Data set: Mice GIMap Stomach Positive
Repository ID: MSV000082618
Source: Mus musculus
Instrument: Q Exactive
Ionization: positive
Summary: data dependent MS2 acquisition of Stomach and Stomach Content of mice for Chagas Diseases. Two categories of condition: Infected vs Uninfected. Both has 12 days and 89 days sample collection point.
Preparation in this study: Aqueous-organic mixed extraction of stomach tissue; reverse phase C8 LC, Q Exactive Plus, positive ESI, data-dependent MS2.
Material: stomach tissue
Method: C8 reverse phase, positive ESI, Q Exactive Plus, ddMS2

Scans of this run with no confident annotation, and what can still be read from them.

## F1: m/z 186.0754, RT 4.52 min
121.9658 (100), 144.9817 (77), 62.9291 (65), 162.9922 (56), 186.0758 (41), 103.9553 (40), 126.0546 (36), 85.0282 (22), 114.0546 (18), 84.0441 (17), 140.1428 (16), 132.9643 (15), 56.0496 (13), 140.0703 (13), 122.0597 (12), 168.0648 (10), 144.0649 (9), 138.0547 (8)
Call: Ion formula probably C8H12NO4+. Much of the strong signal is not assigned to this ion.

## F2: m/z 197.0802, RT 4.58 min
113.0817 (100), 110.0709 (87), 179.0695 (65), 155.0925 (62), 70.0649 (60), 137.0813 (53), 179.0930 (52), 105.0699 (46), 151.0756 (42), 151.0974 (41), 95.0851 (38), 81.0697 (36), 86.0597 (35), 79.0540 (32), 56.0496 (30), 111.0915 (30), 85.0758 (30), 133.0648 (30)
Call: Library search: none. No formula scored well. Losses from the precursor: H2O to 179.0695, CH2O2 to 151.0756, CH2O2 + H2O to 133.0648. Low-mass fragments fit 105.0699 C8H9+, 95.0851 C7H11+, 86.0597 C4H8NO+, 85.0758 C4H9N2+, 81.0697 C6H9+, 79.0540 C6H7+, 56.0496 C3H6N+.

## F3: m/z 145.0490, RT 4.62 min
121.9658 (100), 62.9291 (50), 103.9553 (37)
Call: Ion formula probably C6H9O4+. Much of the strong signal is not assigned to this ion.

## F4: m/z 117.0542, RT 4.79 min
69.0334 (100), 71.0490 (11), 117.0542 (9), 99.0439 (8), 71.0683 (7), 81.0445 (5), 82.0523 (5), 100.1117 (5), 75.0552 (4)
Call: Likely formula C5H8O3 ([M+H]+, ion C5H9O3+). (p = 0.87).
Peak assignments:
m/z 117.0542 C5H9O3+ precursor
m/z 99.0439 C5H7O2+ (H2O lost)
m/z 71.0490 C4H7O+ (CH2O2 lost)
m/z 69.0334 C4H5O+ (CH4O2 lost)
Possible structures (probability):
3,7-dioxabicyclo[4.1.0]heptan-5-ol, OC1COCC2OC12 as [M+H]+, p=0.05
2,5-Anhydro-xylitol, OCC1OCC(O)C1O as [M+H-H2O]+, p=0.04
2-(hydroxymethyl)-2,3-dihydrofuran-3-ol, OCC1OC=CC1O as [M+H]+, p=0.04
2,6-dioxabicyclo[3.2.0]heptan-4-ol, OC1COC2COC12 as [M+H]+, p=0.03
something else, p=0.84

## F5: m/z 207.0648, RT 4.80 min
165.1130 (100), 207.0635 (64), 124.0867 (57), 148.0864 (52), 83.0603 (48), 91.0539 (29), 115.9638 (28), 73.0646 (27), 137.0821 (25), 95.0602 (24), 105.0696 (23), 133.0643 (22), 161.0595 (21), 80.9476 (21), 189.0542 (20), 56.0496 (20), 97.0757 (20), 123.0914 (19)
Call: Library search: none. No formula scored well. Losses from the precursor: H2O to 189.0542, CH2O2 to 161.0595, C2H2O3 to 133.0643. Low-mass fragments fit 124.0867 C6H10N3+, 105.0696 C8H9+, 97.0757 C5H9N2+, 95.0602 C5H7N2+, 91.0539 C7H7+, 83.0603 C4H7N2+, 56.0496 C3H6N+. Often a marker: 91.0539 (benzyl or tropylium); isomers are possible.

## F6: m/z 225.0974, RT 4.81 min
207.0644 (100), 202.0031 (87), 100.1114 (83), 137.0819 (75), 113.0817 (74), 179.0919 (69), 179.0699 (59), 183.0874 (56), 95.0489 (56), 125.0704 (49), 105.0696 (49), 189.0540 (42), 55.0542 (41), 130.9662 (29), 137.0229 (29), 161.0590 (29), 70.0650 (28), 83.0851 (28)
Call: Ion formula probably C9H13N4O3+. (p = 0.69).
Peak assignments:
m/z 183.0874 C7H11N4O2+ (C2H2O lost)
m/z 179.0919 C8H11N4O+ (CH2O2 lost)
m/z 137.0819 C6H9N4+ (C3H4O3 lost)
m/z 137.0229 C7H5O3+ (C2H8N4 lost)
m/z 125.0704 C6H9N2O+
m/z 113.0817 C4H9N4+
m/z 95.0489 C6H7O+
m/z 83.0851 C6H11+
m/z 70.0650 C4H8N+
m/z 55.0542 C4H7+

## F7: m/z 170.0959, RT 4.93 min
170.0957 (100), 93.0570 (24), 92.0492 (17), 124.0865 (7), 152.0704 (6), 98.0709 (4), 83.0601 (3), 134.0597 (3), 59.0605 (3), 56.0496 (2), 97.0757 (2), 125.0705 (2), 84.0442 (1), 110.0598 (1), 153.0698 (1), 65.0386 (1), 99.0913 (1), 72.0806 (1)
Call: Composition C12H12N+; not identified further. This scan alone may not settle the call. (p = 0.98).
Peak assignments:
m/z 170.0957 C12H12N+ precursor
m/z 153.0698 C12H9+ (NH3 lost)
m/z 93.0570 C6H7N+•
m/z 92.0492 C6H6N+ (C6H6 lost)
m/z 65.0386 C5H5+
m/z 56.0496 C3H6N+

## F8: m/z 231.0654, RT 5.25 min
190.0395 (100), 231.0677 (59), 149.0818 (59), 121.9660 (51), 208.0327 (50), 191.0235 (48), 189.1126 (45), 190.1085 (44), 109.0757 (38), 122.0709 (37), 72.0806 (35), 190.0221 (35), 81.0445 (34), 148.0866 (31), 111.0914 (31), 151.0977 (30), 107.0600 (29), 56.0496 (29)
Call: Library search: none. No formula scored well. Low-mass fragments fit 151.0977 C7H11N4+, 149.0818 C7H9N4+, 148.0866 C8H10N3+, 122.0709 C6H8N3+, 111.0914 C6H11N2+, 109.0757 C6H9N2+, 107.0600 C6H7N2+, 81.0445 C4H5N2+, 72.0806 C4H10N+, 56.0496 C3H6N+.

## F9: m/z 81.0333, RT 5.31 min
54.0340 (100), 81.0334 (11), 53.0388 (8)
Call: Ion formula probably C5H5O+. Possibly formed in the source. Much of the strong signal is not assigned to this ion.

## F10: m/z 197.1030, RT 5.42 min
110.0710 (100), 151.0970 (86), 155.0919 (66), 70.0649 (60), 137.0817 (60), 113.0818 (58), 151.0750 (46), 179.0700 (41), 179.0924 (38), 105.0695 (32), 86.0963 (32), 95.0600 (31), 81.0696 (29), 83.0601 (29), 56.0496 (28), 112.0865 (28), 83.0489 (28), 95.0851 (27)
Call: Ion formula probably C8H13N4O2+. (p = 0.79).
Peak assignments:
m/z 179.0924 C8H11N4O+ (H2O lost)
m/z 155.0919 C6H11N4O+ (C2H2O lost)
m/z 151.0970 C7H11N4+ (CH2O2 lost)
m/z 137.0817 C6H9N4+ (C2H4O2 lost)
m/z 113.0818 C4H9N4+ (C4H4O2 lost)
m/z 112.0865 C5H10N3+ (C3H3NO2 lost)
m/z 110.0710 C5H8N3+ (C3H5NO2 lost)
m/z 95.0600 C5H7N2+
m/z 86.0963 C5H12N+
m/z 83.0601 C4H7N2+
m/z 83.0489 C5H7O+
m/z 81.0696 C6H9+
m/z 70.0649 C4H8N+
m/z 56.0496 C3H6N+
Possible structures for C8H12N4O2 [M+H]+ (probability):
2-acetamido-3-(1H-imidazol-5-yl)propanamide, CC(=O)NC(Cc1cnc[nH]1)C(N)=O, p=0.14
something else, p=0.86

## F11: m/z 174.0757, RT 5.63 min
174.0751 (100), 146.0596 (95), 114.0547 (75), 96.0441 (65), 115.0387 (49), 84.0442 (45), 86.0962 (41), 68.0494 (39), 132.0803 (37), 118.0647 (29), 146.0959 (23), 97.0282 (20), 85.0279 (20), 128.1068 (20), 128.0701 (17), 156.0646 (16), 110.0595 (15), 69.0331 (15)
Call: Composition C7H12NO4+; not identified further. (p = 1.00).
Peak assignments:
m/z 174.0751 C7H12NO4+ precursor
m/z 156.0646 C7H10NO3+ (H2O lost)
m/z 128.0701 C6H10NO2+ (CH2O2 lost)
m/z 115.0387 C5H7O3+ (C2H5NO lost)
m/z 114.0547 C5H8NO2+ (C2H4O2 lost)
m/z 110.0595 C6H8NO+ (CH2O2 + H2O lost)
m/z 97.0282 C5H5O2+ (C2H7NO2 lost)
m/z 96.0441 C5H6NO+ (C2H6O3 lost)
m/z 86.0962 C5H12N+ (C2O4 lost)
m/z 85.0279 C4H5O2+ (C3H7NO2 lost)
m/z 84.0442 C4H6NO+ (C3H6O3 lost)
m/z 69.0331 C4H5O+
m/z 68.0494 C4H6N+

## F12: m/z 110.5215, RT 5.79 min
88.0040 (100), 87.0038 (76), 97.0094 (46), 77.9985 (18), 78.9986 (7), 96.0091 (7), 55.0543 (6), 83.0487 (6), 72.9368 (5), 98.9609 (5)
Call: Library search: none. No formula scored well.

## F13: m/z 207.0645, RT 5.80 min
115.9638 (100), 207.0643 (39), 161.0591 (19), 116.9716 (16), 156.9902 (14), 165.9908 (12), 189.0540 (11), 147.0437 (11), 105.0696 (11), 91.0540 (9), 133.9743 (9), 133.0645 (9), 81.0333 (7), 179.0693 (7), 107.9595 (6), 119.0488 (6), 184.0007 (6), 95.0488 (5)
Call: Composition C11H11O4+; not identified further. Much of the strong signal is not assigned to this ion.

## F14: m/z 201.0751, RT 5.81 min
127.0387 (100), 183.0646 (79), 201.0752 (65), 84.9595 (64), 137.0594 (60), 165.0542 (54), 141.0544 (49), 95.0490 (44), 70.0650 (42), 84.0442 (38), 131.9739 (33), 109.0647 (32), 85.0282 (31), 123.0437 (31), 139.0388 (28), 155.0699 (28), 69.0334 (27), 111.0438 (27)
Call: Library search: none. No formula scored well. Losses from the precursor: H2O to 183.0646, 2 H2O to 165.0542, C2H4O2 to 141.0544, CH2O2 + H2O to 137.0594. Low-mass fragments fit 155.0699 C8H11O3+, 141.0544 C7H9O3+, 139.0388 C7H7O3+, 137.0594 C8H9O2+, 127.0387 C6H7O3+, 123.0437 C7H7O2+, 111.0438 C6H7O2+, 109.0647 C7H9O+, 95.0490 C6H7O+, 85.0282 C4H5O2+, 84.0442 C4H6NO+, 70.0650 C4H8N+, 69.0334 C4H5O+. Often a marker: 84.0442 (glutamate or glutamine fragment), 70.0650 (proline immonium); isomers are possible.

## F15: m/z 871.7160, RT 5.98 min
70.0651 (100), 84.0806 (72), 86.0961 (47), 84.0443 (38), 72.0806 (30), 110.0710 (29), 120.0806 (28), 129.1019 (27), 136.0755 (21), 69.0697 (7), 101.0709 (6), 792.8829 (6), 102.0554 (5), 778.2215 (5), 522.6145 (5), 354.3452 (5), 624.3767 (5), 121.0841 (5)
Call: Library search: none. No formula scored well. Low-mass fragments fit 136.0755 C8H10NO+, 129.1019 C6H13N2O+, 120.0806 C8H10N+, 110.0710 C5H8N3+, 101.0709 C4H9N2O+, 86.0961 C5H12N+, 84.0806 C5H10N+, 84.0443 C4H6NO+, 72.0806 C4H10N+, 70.0651 C4H8N+, 69.0697 C5H9+. Often a marker: 136.0755 (tyrosine immonium), 120.0806 (phenylalanine immonium), 110.0710 (histidine immonium); isomers are possible.

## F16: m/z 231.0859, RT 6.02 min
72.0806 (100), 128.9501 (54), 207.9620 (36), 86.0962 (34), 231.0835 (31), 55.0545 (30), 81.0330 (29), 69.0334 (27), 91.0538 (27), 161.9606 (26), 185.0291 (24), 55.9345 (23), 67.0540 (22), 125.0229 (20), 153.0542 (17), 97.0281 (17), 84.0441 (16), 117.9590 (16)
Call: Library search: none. No formula scored well. Losses from the precursor: C6H10O5 to 69.0334, C6H8O6 to 55.0545. Low-mass fragments fit 153.0542 C8H9O3+, 125.0229 C6H5O3+, 97.0281 C5H5O2+, 91.0538 C7H7+, 84.0441 C4H6NO+, 81.0330 C5H5O+, 72.0806 C4H10N+, 69.0334 C4H5O+, 67.0540 C5H7+, 55.0545 C4H7+. Often a marker: 91.0538 (benzyl or tropylium), 84.0441 (glutamate or glutamine fragment); isomers are possible.

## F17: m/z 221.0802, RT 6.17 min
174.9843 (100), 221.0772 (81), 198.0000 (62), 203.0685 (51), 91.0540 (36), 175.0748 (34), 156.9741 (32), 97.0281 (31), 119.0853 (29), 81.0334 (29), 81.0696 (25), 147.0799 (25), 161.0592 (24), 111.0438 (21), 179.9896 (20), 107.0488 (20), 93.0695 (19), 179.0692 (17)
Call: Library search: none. No formula scored well. Losses from the precursor: C2H2O to 179.0692, CH2O2 to 175.0748, C2H4O2 to 161.0592, C2H2O3 to 147.0799. Low-mass fragments fit 119.0853 C9H11+, 111.0438 C6H7O2+, 107.0488 C7H7O+, 97.0281 C5H5O2+, 93.0695 C7H9+, 91.0540 C7H7+, 81.0696 C6H9+, 81.0334 C5H5O+. Often a marker: 91.0540 (benzyl or tropylium); isomers are possible.

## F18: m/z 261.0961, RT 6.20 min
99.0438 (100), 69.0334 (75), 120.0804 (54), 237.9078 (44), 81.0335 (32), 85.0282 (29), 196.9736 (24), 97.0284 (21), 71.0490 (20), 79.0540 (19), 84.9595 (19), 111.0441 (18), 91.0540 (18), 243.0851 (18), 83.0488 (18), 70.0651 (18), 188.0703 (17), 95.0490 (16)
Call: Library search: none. No formula scored well. Losses from the precursor: H2O to 243.0851, C6H10O5 to 99.0438, C6H12O6 to 81.0335. Low-mass fragments fit 120.0804 C8H10N+, 111.0441 C6H7O2+, 99.0438 C5H7O2+, 97.0284 C5H5O2+, 95.0490 C6H7O+, 91.0540 C7H7+, 85.0282 C4H5O2+, 83.0488 C5H7O+, 81.0335 C5H5O+, 79.0540 C6H7+, 71.0490 C4H7O+, 70.0651 C4H8N+, 69.0334 C4H5O+. Often a marker: 120.0804 (phenylalanine immonium), 91.0540 (benzyl or tropylium), 70.0651 (proline immonium); isomers are possible.

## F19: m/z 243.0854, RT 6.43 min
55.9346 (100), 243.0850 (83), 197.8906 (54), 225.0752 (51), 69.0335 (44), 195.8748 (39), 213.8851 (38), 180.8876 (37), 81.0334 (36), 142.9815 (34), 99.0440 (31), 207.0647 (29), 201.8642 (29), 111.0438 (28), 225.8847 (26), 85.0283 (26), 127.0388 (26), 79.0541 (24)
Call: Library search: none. No formula scored well. Losses from the precursor: H2O to 225.0752, 2 H2O to 207.0647, C5H8O4 to 111.0438, C6H10O5 to 81.0334. Low-mass fragments fit 127.0388 C6H7O3+, 111.0438 C6H7O2+, 99.0440 C5H7O2+, 85.0283 C4H5O2+, 81.0334 C5H5O+, 79.0541 C6H7+, 69.0335 C4H5O+.

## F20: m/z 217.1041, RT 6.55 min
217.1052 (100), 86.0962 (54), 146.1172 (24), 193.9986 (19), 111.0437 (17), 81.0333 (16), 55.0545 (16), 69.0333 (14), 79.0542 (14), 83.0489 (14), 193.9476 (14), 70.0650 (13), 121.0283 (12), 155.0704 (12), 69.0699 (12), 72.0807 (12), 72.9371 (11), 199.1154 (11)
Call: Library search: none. No formula scored well. Low-mass fragments fit 86.0962 C5H12N+, 79.0542 C6H7+, 72.0807 C4H10N+, 70.0650 C4H8N+, 55.0545 C4H7+. Often a marker: 86.0962 (leucine or isoleucine immonium), 70.0650 (proline immonium); isomers are possible.

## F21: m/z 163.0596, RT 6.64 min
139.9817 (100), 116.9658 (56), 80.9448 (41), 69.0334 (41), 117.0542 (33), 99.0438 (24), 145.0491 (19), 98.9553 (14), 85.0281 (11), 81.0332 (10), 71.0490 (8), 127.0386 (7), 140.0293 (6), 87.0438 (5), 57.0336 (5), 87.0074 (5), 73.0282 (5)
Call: Composition C6H11O5+; not identified further. Much of the strong signal is not assigned to this ion.

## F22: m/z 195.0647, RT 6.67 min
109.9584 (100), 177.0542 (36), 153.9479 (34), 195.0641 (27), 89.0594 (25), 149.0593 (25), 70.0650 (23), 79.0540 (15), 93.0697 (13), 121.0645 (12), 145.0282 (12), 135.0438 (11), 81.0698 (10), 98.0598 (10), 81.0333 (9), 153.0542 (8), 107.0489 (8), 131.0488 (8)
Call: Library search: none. No formula scored well. Losses from the precursor: H2O to 177.0542, CH2O2 to 149.0593, C2H4O2 to 135.0438, C2H2O3 to 121.0645. Low-mass fragments fit 153.0542 C8H9O3+, 121.0645 C8H9O+, 107.0489 C7H7O+, 93.0697 C7H9+, 89.0594 C4H9O2+, 81.0698 C6H9+, 81.0333 C5H5O+, 79.0540 C6H7+. Often a marker: 89.0594 (polyethylene glycol unit); isomers are possible.

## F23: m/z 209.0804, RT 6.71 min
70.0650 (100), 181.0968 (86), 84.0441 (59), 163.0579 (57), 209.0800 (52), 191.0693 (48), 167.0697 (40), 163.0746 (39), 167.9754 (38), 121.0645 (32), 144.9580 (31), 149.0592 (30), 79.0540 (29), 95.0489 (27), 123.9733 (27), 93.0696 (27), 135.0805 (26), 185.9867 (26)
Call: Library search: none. No formula scored well. Losses from the precursor: H2O to 191.0693, C2H2O to 167.0697, CH2O2 to 163.0746, C2H4O2 to 149.0592. Low-mass fragments fit 135.0805 C9H11O+, 121.0645 C8H9O+, 95.0489 C6H7O+, 93.0696 C7H9+, 84.0441 C4H6NO+, 79.0540 C6H7+, 70.0650 C4H8N+. Often a marker: 84.0441 (glutamate or glutamine fragment), 70.0650 (proline immonium); isomers are possible.

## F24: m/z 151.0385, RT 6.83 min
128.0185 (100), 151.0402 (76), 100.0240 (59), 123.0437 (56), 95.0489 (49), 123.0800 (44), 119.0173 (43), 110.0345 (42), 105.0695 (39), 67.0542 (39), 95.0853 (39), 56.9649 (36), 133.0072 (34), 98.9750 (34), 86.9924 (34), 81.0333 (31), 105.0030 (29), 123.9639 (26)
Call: Ion formula probably C8H7O3+.

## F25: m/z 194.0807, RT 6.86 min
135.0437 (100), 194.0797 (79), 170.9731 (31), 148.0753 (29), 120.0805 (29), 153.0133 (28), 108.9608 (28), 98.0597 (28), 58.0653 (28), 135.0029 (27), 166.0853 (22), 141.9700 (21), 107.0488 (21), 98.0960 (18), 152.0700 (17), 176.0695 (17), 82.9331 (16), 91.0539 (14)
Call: Likely formula C10H11NO3 ([M+H]+, ion C10H12NO3+). (p = 0.76).
Peak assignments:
m/z 194.0797 C10H12NO3+ precursor
m/z 176.0695 C10H10NO2+ (H2O lost)
m/z 166.0853 C9H12NO2+ (CO lost)
m/z 152.0700 C8H10NO2+ (C2H2O lost)
m/z 148.0753 C9H10NO+ (CH2O2 lost)
m/z 135.0437 C8H7O2+ (C2H5NO lost)
m/z 120.0805 C8H10N+ (C2H2O3 lost)
m/z 107.0488 C7H7O+ (C3H5NO2 lost)
m/z 98.0597 C5H8NO+ (C5H4O2 lost)
m/z 91.0539 C7H7+
m/z 58.0653 C3H8N+
Possible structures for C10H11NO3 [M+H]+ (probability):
N-[(E)-2-(2,5-dihydroxyphenyl)ethenyl]acetamide, CC(=O)NC=Cc1cc(O)ccc1O, p=0.14
N-[(E)-2-(2,5-dihydroxyphenyl)ethenyl]-N-methylformamide, CN(C=O)C=Cc1cc(O)ccc1O, p=0.14
N-acetyldopamine quinone methide, CC(=O)NCC=C1C=CC(=O)C(O)=C1, p=0.06
N-acetyl-alpha-phenylglycine, CC(=O)NC(C(=O)O)c1ccccc1, p=0.06
something else, p=0.60
